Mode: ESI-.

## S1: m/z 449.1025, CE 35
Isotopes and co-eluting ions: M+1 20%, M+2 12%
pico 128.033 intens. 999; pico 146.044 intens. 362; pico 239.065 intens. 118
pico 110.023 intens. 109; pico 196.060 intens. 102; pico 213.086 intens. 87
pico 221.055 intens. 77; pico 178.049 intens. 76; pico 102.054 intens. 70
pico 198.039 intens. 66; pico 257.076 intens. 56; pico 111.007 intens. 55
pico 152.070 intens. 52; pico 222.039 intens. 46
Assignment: Best ion formula, uncertain: C16H21N2O13-. tR 13.5 min.

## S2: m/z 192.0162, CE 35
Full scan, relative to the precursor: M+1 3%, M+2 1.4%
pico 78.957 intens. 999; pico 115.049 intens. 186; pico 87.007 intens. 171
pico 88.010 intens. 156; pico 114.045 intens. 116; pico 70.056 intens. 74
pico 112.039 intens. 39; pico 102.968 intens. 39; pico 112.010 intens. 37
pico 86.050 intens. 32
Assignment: Ion formula C4H7N3O4P-; adduct and structure open. Another ion of the same compound would help confirm this. Much of the strong signal is not assigned to this ion. tR 8.5 min.

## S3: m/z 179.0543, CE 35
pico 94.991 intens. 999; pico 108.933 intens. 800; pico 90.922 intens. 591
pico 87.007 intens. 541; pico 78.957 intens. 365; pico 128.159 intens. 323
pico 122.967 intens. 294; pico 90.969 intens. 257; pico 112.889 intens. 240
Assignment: Best ion formula, uncertain: C6H11O6-. Another ion of the same compound would help confirm this. Much of the strong signal is not assigned to this ion. The spectrum may be mixed. tR 19.9 min.

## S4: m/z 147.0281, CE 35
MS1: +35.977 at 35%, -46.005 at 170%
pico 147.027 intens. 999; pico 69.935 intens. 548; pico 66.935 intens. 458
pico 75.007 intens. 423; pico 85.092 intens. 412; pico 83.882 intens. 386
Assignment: Likely inorganic or metal-containing ion. (p = 0.65). tR 25.1 min.

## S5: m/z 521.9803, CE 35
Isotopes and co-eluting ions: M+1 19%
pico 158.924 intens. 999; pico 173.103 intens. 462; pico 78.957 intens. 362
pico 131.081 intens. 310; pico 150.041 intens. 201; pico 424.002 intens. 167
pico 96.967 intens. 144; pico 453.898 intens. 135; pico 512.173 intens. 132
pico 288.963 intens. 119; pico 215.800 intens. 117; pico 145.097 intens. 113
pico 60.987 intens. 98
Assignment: Ion formula C10H15N5O14P3-; adduct and structure open. Much of the strong signal is not assigned to this ion. tR 12.9 min.

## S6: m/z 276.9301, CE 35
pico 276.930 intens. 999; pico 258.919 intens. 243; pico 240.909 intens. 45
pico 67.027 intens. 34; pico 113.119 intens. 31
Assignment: Likely inorganic or metal-containing ion. (p = 0.65). tR 24.0 min.

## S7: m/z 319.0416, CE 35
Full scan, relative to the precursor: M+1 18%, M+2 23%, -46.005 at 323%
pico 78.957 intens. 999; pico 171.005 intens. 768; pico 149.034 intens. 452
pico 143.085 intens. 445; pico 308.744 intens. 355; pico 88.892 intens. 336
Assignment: Best ion formula, uncertain: C8H16O11P-. Much of the strong signal is not assigned to this ion. tR 8.5 min.

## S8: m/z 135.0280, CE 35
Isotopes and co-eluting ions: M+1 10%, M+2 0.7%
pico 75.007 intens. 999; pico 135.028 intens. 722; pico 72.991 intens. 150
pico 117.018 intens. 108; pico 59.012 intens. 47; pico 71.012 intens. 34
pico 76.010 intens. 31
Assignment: Neutral losses: H2O to 117.018, C2H4O2 to 75.007. tR 6.0 min.

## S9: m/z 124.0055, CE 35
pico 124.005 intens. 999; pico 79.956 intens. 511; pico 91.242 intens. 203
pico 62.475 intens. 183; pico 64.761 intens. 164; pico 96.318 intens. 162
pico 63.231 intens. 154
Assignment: Likely inorganic or metal-containing ion. This scan alone may not settle the call. (p = 0.72). tR 24.1 min.

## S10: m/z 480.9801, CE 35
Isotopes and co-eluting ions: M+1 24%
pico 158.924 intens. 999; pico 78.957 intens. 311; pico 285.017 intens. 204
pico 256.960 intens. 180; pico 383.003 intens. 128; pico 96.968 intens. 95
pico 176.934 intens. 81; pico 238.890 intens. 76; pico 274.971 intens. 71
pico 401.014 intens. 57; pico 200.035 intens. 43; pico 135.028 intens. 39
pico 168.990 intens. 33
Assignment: Tentatively TTP, Cc1cn(C2CC(O)C(COP(=O)(O)OP(=O)(O)OP(=O)(O)O)O2)c(=O)[nH]c1=O (C10H17N2O14P3, [M-H]-). Much of the strong signal is not assigned to this ion. tR 9.2 min.

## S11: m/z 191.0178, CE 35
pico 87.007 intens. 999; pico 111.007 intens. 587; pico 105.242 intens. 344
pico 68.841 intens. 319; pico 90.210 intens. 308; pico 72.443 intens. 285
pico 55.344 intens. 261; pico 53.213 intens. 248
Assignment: Ion formula C6H7O7-; adduct and structure open. This scan alone may not settle the call. Much of the strong signal is not assigned to this ion. tR 24.8 min.

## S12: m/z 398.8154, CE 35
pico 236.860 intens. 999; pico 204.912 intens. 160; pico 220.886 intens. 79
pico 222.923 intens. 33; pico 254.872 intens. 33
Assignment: Likely inorganic or metal-containing ion. (p = 0.80). tR 19.7 min.

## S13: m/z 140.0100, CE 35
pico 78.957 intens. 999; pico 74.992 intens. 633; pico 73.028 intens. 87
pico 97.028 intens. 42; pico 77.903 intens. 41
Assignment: Best ion formula, uncertain: C4H2N3O3-. May be an in-source fragment. Much of the strong signal is not assigned to this ion. tR 12.8 min.

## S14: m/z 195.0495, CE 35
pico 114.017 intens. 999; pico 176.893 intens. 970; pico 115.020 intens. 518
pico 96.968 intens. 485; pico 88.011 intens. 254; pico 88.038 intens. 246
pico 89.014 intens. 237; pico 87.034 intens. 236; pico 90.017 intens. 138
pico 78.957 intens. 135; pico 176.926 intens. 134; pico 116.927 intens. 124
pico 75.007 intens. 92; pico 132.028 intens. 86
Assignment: Best ion formula, uncertain: C6H11O7-. This scan alone may not settle the call. The spectrum may be mixed. tR 11.4 min.

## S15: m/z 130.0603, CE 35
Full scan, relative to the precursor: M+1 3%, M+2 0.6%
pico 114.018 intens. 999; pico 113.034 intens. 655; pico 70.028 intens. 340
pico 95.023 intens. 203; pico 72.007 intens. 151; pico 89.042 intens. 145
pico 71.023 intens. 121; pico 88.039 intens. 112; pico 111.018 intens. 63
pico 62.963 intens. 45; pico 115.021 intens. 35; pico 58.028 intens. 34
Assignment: Neutral losses: NH3 to 113.034, H2O + NH3 to 95.023. tR 7.7 min.

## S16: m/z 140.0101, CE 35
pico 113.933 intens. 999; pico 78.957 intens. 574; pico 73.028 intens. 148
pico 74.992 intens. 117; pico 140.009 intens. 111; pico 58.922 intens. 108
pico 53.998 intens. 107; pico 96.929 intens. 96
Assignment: Likely inorganic or metal-containing ion. (p = 0.80) The spectrum may be mixed. tR 23.2 min.

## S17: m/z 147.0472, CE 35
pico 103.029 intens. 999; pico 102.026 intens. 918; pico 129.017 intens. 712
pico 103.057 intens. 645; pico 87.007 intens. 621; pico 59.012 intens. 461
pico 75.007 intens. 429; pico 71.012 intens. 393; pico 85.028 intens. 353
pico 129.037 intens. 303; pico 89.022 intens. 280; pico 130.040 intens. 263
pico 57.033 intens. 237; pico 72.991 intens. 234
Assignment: Neutral losses: H2O to 129.037, CO2 to 103.057, CH3NO to 102.026. The spectrum may be mixed. tR 9.0 min.

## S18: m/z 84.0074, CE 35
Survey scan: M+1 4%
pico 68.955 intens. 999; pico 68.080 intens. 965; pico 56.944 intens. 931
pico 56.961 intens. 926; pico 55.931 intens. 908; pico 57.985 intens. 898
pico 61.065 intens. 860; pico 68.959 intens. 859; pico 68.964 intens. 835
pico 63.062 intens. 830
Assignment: Likely inorganic or metal-containing ion. (p = 0.65). tR 15.8 min.

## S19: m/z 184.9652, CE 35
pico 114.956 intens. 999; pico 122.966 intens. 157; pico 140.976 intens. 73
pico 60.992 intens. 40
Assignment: Likely inorganic or metal-containing ion. (p = 0.80) The spectrum may be mixed. tR 21.7 min.

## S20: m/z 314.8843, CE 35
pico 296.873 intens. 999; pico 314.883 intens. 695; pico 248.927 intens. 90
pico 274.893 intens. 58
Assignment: Likely inorganic or metal-containing ion. This scan alone may not settle the call. (p = 0.78). tR 16.6 min.

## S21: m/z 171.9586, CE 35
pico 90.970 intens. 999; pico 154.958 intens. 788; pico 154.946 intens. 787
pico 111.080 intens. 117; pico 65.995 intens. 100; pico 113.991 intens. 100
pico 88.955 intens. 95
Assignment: Likely inorganic or metal-containing ion. (p = 0.80). tR 18.6 min.

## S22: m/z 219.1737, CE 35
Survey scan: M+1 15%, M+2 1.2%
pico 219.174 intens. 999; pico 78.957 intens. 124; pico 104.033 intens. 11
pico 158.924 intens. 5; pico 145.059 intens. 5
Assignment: Best ion formula, uncertain: C15H23O-. tR 8.7 min.

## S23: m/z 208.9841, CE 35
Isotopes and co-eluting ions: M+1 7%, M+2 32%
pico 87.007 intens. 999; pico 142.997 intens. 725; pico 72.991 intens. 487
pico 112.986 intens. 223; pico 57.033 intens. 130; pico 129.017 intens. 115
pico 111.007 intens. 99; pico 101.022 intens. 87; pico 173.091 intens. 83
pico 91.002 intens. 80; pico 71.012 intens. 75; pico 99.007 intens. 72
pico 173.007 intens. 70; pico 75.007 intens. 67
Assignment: Best ion formula, uncertain: C6H6ClO6-. Much of the strong signal is not assigned to this ion. tR 6.6 min.

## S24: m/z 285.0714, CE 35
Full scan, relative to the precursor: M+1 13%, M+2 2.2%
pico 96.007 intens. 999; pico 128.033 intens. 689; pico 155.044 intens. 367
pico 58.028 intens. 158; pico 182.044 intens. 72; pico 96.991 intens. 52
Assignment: Ion formula C11H13N2O7-; adduct and structure open. tR 10.0 min.

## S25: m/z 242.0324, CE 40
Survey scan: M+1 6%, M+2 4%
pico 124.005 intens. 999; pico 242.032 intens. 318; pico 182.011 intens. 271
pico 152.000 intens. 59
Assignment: Best ion formula, uncertain: C6H12NO7S-. tR 6.7 min.

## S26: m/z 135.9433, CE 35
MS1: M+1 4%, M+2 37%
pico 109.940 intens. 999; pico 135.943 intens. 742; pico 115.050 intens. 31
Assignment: Likely inorganic or metal-containing ion. (p = 0.65). tR 27.3 min.

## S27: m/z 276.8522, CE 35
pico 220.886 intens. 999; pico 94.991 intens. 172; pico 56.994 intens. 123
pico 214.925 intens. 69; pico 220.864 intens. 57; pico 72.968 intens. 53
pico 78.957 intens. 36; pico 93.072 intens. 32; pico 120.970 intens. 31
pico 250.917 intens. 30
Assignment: Likely inorganic or metal-containing ion. (p = 0.80). tR 20.0 min.

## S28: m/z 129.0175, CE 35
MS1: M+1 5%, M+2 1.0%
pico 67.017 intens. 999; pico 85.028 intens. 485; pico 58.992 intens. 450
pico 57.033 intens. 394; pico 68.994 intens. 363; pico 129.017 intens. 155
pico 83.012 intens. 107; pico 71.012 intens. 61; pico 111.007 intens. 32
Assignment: Neutral losses: CO2 to 85.028, CH2O2 to 83.012. tR 6.5 min.

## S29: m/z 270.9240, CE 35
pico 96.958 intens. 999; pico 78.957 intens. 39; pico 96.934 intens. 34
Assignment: Likely inorganic or metal-containing ion. (p = 0.80). tR 10.6 min.

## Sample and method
Sample origin: Mus musculus
MS platform: Thermo Q Exactive Orbitrap
Preparation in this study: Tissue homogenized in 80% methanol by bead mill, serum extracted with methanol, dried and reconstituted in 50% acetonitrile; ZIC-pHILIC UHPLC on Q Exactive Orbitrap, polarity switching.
Sample metadata: genotype: wild type dam; time: embryonic day 15; health: normal pregnancy (euglycemic); material: fetal brain; treatment: 13C-glucose infusion of dam for 3 hours
Project: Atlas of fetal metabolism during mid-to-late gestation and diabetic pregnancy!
